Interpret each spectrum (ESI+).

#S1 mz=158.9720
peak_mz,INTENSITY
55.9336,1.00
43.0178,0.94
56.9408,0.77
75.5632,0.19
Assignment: Reads as inorganic or metal-containing ion. A better scan would help confirm this. Observed at 1508 s. CE 20.

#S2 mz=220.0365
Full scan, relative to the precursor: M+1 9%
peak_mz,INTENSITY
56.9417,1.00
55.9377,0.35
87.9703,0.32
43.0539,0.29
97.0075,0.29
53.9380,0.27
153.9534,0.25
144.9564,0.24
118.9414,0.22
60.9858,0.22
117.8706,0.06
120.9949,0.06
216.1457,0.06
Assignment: Reads as inorganic or metal-containing ion. Observed at 1512 s. CE 20.

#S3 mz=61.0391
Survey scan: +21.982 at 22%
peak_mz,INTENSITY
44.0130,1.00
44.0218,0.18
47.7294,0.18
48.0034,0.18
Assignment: Ion formula CH5N2O+; adduct and structure open. Observed at 1496 s. CE 20.
Assigned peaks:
- 44.0130 CH2NO+ (NH3 lost)
Structure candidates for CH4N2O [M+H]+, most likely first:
- Urea, NC(N)=O (0.20)
- none of these (0.80)

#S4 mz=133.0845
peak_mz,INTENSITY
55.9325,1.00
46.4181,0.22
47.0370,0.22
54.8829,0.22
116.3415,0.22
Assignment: Ion formula probably C6H13O3+. A better scan would help confirm this. Some main peaks are unassigned, so the spectrum may be mixed. Observed at 1517 s. CE 20.

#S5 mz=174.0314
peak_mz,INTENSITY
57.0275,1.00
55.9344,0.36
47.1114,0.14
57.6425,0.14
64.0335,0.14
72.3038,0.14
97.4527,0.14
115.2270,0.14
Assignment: Reads as inorganic or metal-containing ion. A better scan would help confirm this. Observed at 1496 s. CE 20.

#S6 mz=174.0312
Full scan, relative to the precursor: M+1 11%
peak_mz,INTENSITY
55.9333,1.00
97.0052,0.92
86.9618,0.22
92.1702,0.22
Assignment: Reads as inorganic or metal-containing ion. A better scan would help confirm this. Observed at 1510 s. CE 20.

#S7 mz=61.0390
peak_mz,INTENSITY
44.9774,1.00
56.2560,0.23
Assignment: Ion formula probably CH5N2O+. A better scan would help confirm this. Some main peaks are unassigned, so the spectrum may be mixed. Observed at 1518 s. CE 20.

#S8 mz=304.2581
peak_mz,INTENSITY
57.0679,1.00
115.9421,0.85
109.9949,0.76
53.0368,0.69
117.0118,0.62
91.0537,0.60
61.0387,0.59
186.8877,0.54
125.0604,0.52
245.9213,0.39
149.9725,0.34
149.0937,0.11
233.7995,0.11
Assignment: Ion formula C18H35NNaO+; adduct and structure open. This ion alone may not settle the call. Some main peaks are unassigned, so the spectrum may be mixed. The spectrum may be mixed. Observed at 1513 s. CE 20.

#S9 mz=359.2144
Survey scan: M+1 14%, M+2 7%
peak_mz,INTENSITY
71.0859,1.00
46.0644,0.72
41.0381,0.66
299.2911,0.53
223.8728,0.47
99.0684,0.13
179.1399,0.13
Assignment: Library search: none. Formula: undetermined. Low-mass fragments fit 46.0644 C2H8N+, 41.0381 C3H5+. Observed at 1506 s. CE 20.

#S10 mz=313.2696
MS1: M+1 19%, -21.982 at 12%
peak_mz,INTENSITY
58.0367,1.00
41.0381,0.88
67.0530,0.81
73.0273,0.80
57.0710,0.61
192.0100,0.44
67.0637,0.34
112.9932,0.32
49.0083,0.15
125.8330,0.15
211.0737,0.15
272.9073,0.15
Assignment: Ion formula probably C19H37O3+. A better scan would help confirm this. Observed at 1494 s. CE 20.

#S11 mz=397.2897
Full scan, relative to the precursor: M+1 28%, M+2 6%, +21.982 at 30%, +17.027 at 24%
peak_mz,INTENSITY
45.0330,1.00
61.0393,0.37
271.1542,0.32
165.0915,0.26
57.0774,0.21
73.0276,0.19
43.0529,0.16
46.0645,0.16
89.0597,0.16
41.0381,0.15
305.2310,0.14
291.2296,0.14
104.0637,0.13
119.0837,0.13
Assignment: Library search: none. Formula: undetermined. Low-mass fragments fit 73.0276 C3H5O2+, 46.0645 C2H8N+, 45.0330 C2H5O+, 41.0381 C3H5+. Observed at 1501 s. CE 20.

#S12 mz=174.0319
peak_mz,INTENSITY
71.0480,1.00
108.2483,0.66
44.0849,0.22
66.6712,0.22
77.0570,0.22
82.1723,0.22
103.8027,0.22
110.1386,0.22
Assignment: Reads as inorganic or metal-containing ion. A better scan would help confirm this. Observed at 1501 s. CE 20.

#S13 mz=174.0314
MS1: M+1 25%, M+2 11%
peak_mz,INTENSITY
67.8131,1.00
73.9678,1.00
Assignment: Reads as inorganic or metal-containing ion. A better scan would help confirm this. Observed at 1512 s. CE 20.

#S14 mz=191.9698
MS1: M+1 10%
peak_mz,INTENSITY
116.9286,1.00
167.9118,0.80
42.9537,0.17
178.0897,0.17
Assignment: Reads as inorganic or metal-containing ion. Observed at 1506 s. CE 20.

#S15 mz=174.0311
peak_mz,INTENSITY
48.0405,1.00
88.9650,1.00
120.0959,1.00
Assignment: Reads as inorganic or metal-containing ion. A better scan would help confirm this. Observed at 1509 s. CE 20.

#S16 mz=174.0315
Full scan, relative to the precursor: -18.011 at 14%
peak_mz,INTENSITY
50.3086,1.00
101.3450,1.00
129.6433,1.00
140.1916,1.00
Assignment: Reads as inorganic or metal-containing ion. A better scan would help confirm this. Observed at 1498 s. CE 20.

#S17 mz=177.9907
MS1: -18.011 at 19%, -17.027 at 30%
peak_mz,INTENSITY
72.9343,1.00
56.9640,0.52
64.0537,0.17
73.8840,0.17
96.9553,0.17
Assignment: Reads as inorganic or metal-containing ion. Observed at 1499 s. CE 20.

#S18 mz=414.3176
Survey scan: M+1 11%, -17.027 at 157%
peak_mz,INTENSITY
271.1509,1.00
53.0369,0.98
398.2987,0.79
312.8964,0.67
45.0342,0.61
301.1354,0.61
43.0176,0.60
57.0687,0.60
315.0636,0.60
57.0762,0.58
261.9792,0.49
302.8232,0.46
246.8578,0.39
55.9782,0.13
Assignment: Ion formula probably C23H44NO5+. A better scan would help confirm this. Some main peaks are unassigned, so the spectrum may be mixed. Observed at 1516 s. CE 20.

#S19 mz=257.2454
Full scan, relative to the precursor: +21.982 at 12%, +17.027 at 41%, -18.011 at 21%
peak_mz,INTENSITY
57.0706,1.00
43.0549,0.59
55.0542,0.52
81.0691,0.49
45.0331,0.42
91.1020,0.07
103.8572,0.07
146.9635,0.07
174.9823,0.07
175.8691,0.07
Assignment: Likely formula C16H32O2 ([M+H]+, ion C16H33O2+). Observed at 1508 s. CE 20.

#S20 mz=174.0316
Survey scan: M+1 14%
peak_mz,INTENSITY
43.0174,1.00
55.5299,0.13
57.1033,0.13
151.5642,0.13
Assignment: Reads as inorganic or metal-containing ion. A better scan would help confirm this. Observed at 1494 s. CE 20.

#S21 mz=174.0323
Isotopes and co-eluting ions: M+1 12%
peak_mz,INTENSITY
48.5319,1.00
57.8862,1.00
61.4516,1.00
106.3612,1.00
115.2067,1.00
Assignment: Reads as inorganic or metal-containing ion. A better scan would help confirm this. Observed at 1504 s. CE 20.

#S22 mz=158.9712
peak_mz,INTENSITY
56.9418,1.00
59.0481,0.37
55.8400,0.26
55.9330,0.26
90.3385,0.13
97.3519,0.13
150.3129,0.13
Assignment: Reads as inorganic or metal-containing ion. A better scan would help confirm this. Observed at 1500 s. CE 20.

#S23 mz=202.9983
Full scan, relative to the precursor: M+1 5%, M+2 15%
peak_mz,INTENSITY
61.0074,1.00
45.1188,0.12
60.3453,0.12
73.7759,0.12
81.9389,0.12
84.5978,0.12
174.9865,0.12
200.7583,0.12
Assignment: Reads as inorganic or metal-containing ion. A better scan would help confirm this. Observed at 1504 s. CE 20.

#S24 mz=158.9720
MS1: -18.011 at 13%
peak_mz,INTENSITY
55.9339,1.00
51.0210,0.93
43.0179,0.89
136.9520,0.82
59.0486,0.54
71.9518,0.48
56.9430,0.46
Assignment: Reads as inorganic or metal-containing ion. A better scan would help confirm this. Observed at 1506 s. CE 20.

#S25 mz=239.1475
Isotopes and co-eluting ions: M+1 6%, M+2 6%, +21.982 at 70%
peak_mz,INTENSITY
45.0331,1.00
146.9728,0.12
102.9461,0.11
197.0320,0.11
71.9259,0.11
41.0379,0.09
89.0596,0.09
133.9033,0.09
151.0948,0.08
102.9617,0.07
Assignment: [M+H]+ of C10H22O6, probably pentaethylene glycol, OCCOCCOCCOCCOCCO. Class: Organooxygen compounds. A better scan would help confirm this. Observed at 1498 s. CE 20.
Assigned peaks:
- 41.0379 C3H5+
- 45.0331 C2H5O+
- 89.0596 C4H9O2+ (piece *CCOCCO)
- 151.0948 C6H15O4+ (piece *OCCOCCOCCO)
Structure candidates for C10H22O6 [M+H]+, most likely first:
- pentaethylene glycol, OCCOCCOCCOCCOCCO (0.71)
- none of these (0.29)

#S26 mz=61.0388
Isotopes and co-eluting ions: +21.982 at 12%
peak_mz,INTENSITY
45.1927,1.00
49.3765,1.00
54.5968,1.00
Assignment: Ion formula probably CH5N2O+. A better scan would help confirm this. Some main peaks are unassigned, so the spectrum may be mixed. Observed at 1514 s. CE 20.

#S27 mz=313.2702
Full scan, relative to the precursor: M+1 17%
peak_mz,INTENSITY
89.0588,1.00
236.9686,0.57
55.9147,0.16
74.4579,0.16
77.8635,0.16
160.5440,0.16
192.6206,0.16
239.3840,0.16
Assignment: Ion formula probably C19H37O3+. A better scan would help confirm this. Some main peaks are unassigned, so the spectrum may be mixed. Observed at 1507 s. CE 20.

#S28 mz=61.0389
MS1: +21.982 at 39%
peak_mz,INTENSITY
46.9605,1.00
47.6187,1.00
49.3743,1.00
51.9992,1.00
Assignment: Ion formula CH5N2O+; adduct and structure open. A better scan would help confirm this. Some main peaks are unassigned, so the spectrum may be mixed. Observed at 1504 s. CE 20.

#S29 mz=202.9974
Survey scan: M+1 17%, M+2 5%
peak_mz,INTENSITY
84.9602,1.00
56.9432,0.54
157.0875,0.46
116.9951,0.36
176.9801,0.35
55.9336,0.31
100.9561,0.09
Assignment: Reads as inorganic or metal-containing ion. A better scan would help confirm this. Observed at 1502 s. CE 20.

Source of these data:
Organism or sample type: Homo sapiens
Instrument: Bruker TIMS tof MS
Study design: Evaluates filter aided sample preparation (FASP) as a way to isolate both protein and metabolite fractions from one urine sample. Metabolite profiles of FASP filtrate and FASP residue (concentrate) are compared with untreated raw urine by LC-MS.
Extract: FASP residue (concentrate)
Material: urine
Sample: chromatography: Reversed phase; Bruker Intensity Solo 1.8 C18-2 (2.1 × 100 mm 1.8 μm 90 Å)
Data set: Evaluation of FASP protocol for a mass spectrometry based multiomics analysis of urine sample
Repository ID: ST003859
